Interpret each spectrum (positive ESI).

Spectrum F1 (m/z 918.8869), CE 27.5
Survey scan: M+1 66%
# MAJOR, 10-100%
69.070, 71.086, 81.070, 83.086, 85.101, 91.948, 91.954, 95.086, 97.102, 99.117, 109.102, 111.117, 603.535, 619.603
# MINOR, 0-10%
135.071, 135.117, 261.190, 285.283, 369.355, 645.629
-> Ion formula probably C59H116NO5+. Observed at 1331 s.
Annotated peaks: 619.603 = C41H79O3+ | 369.355 = C27H45+ | 135.117 = C10H15+ | 111.117 = C8H15+ | 109.102 = C8H13+ | 99.117 = C7H15+ | 97.102 = C7H13+ | 95.086 = C7H11+ | 85.101 = C6H13+ | 83.086 = C6H11+ | 81.070 = C6H9+ | 71.086 = C5H11+ | 69.070 = C5H9+

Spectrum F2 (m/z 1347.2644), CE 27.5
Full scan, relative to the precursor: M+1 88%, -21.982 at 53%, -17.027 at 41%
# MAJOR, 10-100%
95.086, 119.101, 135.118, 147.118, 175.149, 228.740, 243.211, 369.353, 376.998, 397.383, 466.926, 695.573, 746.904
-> [2M+NH4]+ of C46H80O2; probably SE 28:1/18:1, CCCCCCC=CCCCCCCCCCC(=O)OC1CCC2(C)C(=CCC3C2CCC2(C)C(C(C)CCC(C)C(C)C)CCC32)C1 or a near isomer. Likely class: Steroids and steroid derivatives. Another ion of the same compound would help confirm this. Estimated probability 0.82. Observed at 1328 s.
Annotated peaks: 397.383 = C29H49+ | 369.353 = C27H45+ | 243.211 = C18H27+ | 175.149 = C13H19+ | 147.118 = C11H15+ | 135.118 = C10H15+ | 95.086 = C7H11+

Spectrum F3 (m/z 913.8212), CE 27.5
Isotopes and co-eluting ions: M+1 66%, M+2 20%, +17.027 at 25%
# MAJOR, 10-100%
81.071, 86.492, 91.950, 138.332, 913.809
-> Composition C57H110NaO6+; not identified further. Another ion of the same compound would help confirm this. Observed at 1328 s.

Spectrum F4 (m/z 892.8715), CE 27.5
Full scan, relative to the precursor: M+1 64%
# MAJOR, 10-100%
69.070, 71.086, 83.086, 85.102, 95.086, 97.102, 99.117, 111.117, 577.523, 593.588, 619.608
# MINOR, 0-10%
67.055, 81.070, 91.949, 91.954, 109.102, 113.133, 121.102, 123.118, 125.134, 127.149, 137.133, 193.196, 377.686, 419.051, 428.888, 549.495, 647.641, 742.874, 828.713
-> Ion formula probably C57H114NO5+. Observed at 1330 s.
Annotated peaks: 647.641 = C43H83O3+ | 619.608 = C41H79O3+ | 593.588 = C39H77O3+ | 137.133 = C10H17+ | 127.149 = C9H19+ | 125.134 = C9H17+ | 123.118 = C9H15+ | 113.133 = C8H17+ | 111.117 = C8H15+ | 109.102 = C8H13+ | 99.117 = C7H15+ | 97.102 = C7H13+ | 95.086 = C7H11+ | 85.102 = C6H13+ | 83.086 = C6H11+ | 81.070 = C6H9+ | 71.086 = C5H11+ | 69.070 = C5H9+

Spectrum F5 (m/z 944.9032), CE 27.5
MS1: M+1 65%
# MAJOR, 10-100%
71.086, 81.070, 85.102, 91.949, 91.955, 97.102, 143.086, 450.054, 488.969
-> Fragments with one fitting formula: 97.102 C7H13+, 85.102 C6H13+, 81.070 C6H9+, 71.086 C5H11+. No formula scored well. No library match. Observed at 1334 s.

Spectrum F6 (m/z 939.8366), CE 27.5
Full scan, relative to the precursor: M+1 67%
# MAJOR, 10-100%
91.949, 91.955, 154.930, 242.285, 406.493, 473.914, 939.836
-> Composition C59H112NaO6+; not identified further. Another ion of the same compound would help confirm this. Much of the strong signal is not assigned to this ion. Observed at 1328 s.

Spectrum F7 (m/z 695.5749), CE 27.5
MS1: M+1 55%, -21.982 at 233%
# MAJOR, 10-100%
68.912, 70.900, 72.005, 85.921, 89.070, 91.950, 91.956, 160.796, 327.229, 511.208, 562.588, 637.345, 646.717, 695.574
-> Composition C47H76NaO2+; not identified further. A better scan would help confirm this. Much of the strong signal is not assigned to this ion. Observed at 1331 s.

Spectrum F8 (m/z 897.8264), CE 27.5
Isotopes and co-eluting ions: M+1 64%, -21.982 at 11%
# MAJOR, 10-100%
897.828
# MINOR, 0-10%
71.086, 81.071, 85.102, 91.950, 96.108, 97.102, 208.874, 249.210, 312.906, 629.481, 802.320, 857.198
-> Ion formula probably C57H110NaO5+. A better scan would help confirm this. Observed at 1334 s.

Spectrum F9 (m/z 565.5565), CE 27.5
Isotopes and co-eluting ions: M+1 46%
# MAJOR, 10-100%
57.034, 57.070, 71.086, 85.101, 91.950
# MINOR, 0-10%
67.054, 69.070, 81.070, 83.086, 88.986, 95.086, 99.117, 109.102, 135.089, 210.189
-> Ranked ion formulas (unconfirmed): C37H73O3+ 0.73. If right, neutral C37H72O3, [M+H]+. If C37H73O3+: peaks explained: 109.102 C8H13+, 99.117 C7H15+, 95.086 C7H11+, 85.101 C6H13+, 83.086 C6H11+, 81.070 C6H9+, 71.086 C5H11+, 69.070 C5H9+, 57.070 C4H9+, 57.034 C3H5O+. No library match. Observed at 1333 s.

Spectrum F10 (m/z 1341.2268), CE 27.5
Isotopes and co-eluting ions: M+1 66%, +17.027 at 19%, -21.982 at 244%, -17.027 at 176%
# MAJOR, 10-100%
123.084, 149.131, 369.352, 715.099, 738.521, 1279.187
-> Ion formula probably C90H159NNaO4+. Another ion of the same compound would help confirm this. Observed at 1334 s.

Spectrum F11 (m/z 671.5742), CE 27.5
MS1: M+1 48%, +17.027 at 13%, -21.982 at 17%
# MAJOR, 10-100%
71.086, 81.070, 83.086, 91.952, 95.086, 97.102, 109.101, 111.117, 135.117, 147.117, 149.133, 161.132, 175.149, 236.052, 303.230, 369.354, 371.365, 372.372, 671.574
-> Tentatively the lipid CE 18:2 (C45H76O2, [M+Na]+). Another ion of the same compound would help confirm this. Estimated probability 0.56. Observed at 1327 s.
Annotated peaks: 671.574 = precursor | 303.230 = C18H32NaO2+ | 175.149 = C13H19+ | 161.132 = C12H17+ | 149.133 = C11H17+ | 147.117 = C11H15+ | 135.117 = C10H15+ | 111.117 = C8H15+ | 109.101 = C8H13+ | 97.102 = C7H13+ | 95.086 = C7H11+ | 83.086 = C6H11+ | 81.070 = C6H9+ | 71.086 = C5H11+

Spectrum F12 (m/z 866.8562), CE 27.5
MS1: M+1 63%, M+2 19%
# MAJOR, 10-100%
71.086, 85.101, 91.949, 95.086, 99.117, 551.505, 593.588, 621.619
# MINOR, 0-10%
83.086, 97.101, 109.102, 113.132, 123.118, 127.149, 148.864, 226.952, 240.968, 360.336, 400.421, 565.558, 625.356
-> Ion C55H112NO5+, likely [M+NH4]+ of C55H108O5; structure open. Estimated probability 0.73. Observed at 1333 s.
Annotated peaks: 621.619 = C41H81O3+ | 593.588 = C39H77O3+ | 565.558 = C37H73O3+ | 127.149 = C9H19+ | 123.118 = C9H15+ | 113.132 = C8H17+ | 109.102 = C8H13+ | 99.117 = C7H15+ | 97.101 = C7H13+ | 95.086 = C7H11+ | 85.101 = C6H13+ | 83.086 = C6H11+ | 71.086 = C5H11+

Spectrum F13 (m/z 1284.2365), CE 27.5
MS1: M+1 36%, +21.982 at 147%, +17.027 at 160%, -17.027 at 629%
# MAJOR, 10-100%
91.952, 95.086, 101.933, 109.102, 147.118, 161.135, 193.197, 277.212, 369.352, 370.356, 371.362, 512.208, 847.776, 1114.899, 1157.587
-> Fragments with one fitting formula: 147.118 C11H15+, 109.102 C8H13+, 95.086 C7H11+. No formula scored well. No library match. Observed at 1328 s.

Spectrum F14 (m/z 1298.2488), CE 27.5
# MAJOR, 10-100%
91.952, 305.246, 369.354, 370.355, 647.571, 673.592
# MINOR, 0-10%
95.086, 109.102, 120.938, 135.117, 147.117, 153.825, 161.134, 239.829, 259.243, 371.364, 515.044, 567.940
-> Fragments with one fitting formula: 161.134 C12H17+, 147.117 C11H15+, 135.117 C10H15+, 109.102 C8H13+, 95.086 C7H11+. No formula scored well. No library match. The spectrum may be mixed. Observed at 1328 s.

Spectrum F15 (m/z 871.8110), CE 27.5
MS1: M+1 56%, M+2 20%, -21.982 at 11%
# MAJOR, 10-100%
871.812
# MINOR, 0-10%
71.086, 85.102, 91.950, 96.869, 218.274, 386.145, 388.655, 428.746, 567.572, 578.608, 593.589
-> Ion formula probably C55H108NaO5+. Observed at 1333 s.
Annotated peaks: 871.812 = precursor | 593.589 = C39H77O3+ | 567.572 = C37H75O3+ | 85.102 = C6H13+ | 71.086 = C5H11+

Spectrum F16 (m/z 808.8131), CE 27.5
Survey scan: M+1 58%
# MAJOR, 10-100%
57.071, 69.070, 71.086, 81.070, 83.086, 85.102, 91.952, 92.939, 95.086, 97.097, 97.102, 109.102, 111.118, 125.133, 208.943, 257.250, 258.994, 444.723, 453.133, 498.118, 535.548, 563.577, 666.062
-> Ion C52H106NO4+, likely [M+NH4]+ of C52H102O4; structure open. Estimated probability 0.74. Observed at 1331 s.
Possible structures for C52H102O4 [M+NH4]+ (probability): 0.27 2-hexadecanoyloxyicosyl hexadecanoate, CCCCCCCCCCCCCCCCCCC(COC(=O)CCCCCCCCCCCCCCC)OC(=O)CCCCCCCCCCCCCCC | 0.06 CCCCCCCCC(CCCCCC)C(=O)OCCCCCCCCCC(C)CCCCCCCCCOC(=O)C(CCCCCC)CCCCCCCC | 0.67 none of these
Annotated peaks: 563.577 = C38H75O2+ | 535.548 = C36H71O2+ | 257.250 = C16H33O2+ | 125.133 = C9H17+ | 111.118 = C8H15+ | 109.102 = C8H13+ | 97.102 = C7H13+ | 95.086 = C7H11+ | 85.102 = C6H13+ | 83.086 = C6H11+ | 81.070 = C6H9+ | 71.086 = C5H11+ | 69.070 = C5H9+ | 57.071 = C4H9+

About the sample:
Organism: Mus musculus
Instrument: Thermo Q Exactive Orbitrap
Treatment: vehicle
Material: blood plasma
Medium: linoleic acid-enriched diet
Sample metadata: sample source: Plasma; diet: LA; chromatography: Reversed phase; Thermo Acclaim C30 (150 x 2.1mm,3um)
Dataset: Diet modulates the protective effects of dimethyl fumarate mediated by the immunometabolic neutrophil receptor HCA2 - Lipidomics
